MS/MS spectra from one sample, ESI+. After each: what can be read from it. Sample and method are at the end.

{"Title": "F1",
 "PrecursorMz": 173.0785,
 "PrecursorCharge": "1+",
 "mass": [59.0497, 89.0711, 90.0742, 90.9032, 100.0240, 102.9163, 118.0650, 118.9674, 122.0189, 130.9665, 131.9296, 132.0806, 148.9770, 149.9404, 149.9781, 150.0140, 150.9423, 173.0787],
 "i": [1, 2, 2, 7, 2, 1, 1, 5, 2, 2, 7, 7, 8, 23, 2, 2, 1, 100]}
Likely inorganic or metal-containing ion. Confidence 0.80. Eluted at 499 s.

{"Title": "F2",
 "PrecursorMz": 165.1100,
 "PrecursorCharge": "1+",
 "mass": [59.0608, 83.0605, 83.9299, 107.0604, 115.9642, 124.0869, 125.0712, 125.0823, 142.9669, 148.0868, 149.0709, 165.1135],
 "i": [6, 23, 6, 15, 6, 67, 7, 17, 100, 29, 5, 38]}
No confident formula. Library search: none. Eluted at 492 s.

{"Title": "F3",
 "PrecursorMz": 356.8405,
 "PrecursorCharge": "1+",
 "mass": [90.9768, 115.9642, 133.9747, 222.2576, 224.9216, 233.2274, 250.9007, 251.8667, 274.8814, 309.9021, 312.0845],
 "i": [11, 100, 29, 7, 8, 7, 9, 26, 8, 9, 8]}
Likely inorganic or metal-containing ion. Confidence 0.80. Eluted at 492 s.

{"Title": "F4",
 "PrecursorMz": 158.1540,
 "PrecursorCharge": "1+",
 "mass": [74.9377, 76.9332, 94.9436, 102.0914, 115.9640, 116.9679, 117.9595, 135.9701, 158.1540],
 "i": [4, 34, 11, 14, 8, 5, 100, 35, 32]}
Tentative composition C9H20NO+. Some main peaks are unassigned, so the spectrum may be mixed. Eluted at 489 s.

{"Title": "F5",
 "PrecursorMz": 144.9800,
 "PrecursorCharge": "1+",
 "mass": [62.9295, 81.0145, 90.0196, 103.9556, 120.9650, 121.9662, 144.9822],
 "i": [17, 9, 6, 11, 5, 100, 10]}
Likely inorganic or metal-containing ion. This scan alone may not settle the call. Confidence 0.78. Eluted at 491 s.

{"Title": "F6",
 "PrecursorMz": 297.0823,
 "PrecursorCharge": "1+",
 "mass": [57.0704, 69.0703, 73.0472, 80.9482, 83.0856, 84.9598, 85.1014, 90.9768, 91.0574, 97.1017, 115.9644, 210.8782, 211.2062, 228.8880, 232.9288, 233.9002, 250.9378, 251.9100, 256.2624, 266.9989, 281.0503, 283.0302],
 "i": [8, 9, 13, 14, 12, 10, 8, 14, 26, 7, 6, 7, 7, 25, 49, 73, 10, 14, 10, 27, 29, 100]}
Likely metal adduct ion. Confidence 0.72. Eluted at 496 s.

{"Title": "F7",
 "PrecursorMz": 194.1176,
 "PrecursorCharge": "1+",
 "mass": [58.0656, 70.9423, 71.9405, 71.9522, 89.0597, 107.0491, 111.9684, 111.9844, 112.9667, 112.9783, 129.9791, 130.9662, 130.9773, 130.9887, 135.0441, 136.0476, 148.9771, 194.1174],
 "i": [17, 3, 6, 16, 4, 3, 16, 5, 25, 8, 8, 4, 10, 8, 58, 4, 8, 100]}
Likely formula C11H16NO2 ([M]+, ion C11H16NO2+). Eluted at 490 s.

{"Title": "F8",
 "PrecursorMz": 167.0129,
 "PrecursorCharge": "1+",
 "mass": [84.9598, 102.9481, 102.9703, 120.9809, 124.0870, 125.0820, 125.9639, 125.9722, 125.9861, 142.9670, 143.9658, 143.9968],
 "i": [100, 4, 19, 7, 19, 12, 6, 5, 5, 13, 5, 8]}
Likely inorganic or metal-containing ion. Confidence 0.80. Eluted at 489 s.

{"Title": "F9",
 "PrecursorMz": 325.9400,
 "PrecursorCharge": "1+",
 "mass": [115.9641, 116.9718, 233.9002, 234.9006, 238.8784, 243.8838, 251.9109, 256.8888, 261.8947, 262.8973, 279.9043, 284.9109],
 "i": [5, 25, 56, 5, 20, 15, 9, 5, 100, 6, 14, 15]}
Likely inorganic or metal-containing ion. Confidence 0.80. Eluted at 499 s.

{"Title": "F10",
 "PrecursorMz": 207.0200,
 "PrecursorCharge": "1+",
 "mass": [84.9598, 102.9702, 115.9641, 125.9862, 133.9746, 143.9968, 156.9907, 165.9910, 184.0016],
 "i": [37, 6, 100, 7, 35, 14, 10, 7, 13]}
Likely inorganic or metal-containing ion. Confidence 0.80. Eluted at 490 s.

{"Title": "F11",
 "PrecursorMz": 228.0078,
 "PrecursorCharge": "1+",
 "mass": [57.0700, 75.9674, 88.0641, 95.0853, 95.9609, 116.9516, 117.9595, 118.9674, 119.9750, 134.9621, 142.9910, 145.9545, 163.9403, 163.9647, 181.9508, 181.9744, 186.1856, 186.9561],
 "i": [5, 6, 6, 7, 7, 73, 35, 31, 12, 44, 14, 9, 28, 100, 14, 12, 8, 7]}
Likely inorganic or metal-containing ion. Confidence 0.80. Eluted at 490 s.

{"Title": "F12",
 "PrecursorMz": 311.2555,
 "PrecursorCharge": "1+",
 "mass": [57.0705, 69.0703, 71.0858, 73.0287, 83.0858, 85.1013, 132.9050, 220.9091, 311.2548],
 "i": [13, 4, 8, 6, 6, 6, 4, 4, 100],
 "ion": ["C4H9+", "C5H9+", "C5H11+", "C3H5O2+", "C6H11+", "C6H13+", "", "", "C17H36NaO3+ precursor"]}
[M+Na]+ of C17H36O3; a weak lead is 2-(2-tridecoxyethoxy)ethanol, CCCCCCCCCCCCCOCCOCCO or something close to it. This scan alone may not settle the call. Confidence 0.65. Eluted at 494 s.
Structure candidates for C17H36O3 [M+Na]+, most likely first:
  65% 2-(2-tridecoxyethoxy)ethanol, CCCCCCCCCCCCCOCCOCCO
  35% other

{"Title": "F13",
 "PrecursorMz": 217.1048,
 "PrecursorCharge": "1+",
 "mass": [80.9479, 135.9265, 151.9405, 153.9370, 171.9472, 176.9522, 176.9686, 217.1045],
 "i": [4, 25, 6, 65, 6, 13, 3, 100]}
Likely inorganic or metal-containing ion. Confidence 0.80. Eluted at 492 s.

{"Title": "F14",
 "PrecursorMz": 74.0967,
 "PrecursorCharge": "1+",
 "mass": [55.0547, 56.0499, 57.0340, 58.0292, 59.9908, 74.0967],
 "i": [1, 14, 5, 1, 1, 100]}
The ion is C4H12N+. This scan alone may not settle the call. Eluted at 494 s.

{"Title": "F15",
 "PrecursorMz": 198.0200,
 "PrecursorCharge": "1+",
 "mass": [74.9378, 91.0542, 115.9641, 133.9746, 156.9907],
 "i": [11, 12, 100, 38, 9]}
Likely inorganic or metal-containing ion. Confidence 0.80. Eluted at 497 s.

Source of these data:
Source given for the study: food fermentation metagenome
MS platform: Q Exactive
Study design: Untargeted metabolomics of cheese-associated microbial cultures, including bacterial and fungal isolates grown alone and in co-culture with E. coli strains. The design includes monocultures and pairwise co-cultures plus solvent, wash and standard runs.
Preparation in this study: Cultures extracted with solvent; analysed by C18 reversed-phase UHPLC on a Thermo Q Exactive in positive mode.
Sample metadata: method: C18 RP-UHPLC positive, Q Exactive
Dataset: cheese cultures - Jan 2018
Keywords: cheese, bacteria, fungi, untargeted
Accession: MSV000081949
